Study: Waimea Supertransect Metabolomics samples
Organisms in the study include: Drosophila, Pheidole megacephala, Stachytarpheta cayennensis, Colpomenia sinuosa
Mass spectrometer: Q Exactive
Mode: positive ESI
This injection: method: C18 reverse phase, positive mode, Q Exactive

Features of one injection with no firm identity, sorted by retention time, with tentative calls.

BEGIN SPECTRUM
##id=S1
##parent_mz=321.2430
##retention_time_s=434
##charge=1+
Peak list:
321.2455 <12%> precursor / 289.2164 <100%> C19H29O2+ (CH4O lost) / 261.2215 <13%> C18H29O+ (C2H4O2 lost) / 243.2104 <4%> / 184.8893 <6%>
177.1278 <5%> C12H17O+ / 165.1276 <5%> C11H17O+ / 163.1121 <6%> C11H15O+ / 147.1172 <5%> C11H15+ / 135.0807 <6%> C9H11O+
121.0652 <4%> C8H9O+ / 119.0858 <6%> C9H11+ / 107.0861 <10%> C8H11+ / 105.0703 <6%> C8H9+ / 95.0862 <5%> C7H11+
93.0705 <5%> C7H9+ / 81.0705 <6%> C6H9+
END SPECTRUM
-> Ion C20H33O3+, likely [M+H]+ of C20H32O3; structure open.

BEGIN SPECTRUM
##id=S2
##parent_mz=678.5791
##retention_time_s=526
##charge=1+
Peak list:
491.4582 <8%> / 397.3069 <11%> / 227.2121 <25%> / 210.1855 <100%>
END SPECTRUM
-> Formula candidates: C40H76N3O5+, score 0.23.

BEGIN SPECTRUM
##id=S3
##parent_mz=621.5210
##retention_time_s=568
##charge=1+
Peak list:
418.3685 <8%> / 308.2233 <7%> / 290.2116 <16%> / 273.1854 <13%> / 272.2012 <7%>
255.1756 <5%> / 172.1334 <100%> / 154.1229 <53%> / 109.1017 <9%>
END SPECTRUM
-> Formula candidates: C37H69N2O5+, score 0.72. Under C37H69N2O5+: assigned ions: 418.3685 C27H48NO2+, 308.2233 C18H30NO3+, 290.2116 C18H28NO2+, 273.1854 C18H25O2+, 272.2012 C18H26NO+, 255.1756 C18H23O+, 172.1334 C9H18NO2+, 154.1229 C9H16NO+, 109.1017 C8H13+.

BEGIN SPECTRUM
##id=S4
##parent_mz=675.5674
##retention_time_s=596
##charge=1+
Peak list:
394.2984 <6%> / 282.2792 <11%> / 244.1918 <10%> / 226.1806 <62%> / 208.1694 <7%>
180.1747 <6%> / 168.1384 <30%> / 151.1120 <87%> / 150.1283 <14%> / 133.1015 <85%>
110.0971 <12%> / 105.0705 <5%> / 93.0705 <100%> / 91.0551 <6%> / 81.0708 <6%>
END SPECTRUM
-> Low-mass fragments fit 150.1283 C10H16N+, 133.1015 C10H13+, 110.0971 C7H12N+, 105.0705 C8H9+, 93.0705 C7H9+, 91.0551 C7H7+, 81.0708 C6H9+. Formula candidates: C41H75N2O5+, score 0.48.

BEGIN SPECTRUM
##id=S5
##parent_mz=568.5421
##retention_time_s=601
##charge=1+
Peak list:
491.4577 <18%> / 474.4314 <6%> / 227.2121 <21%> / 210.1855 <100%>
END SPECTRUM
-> Formula candidates: C34H70N3O3+, score 0.17.
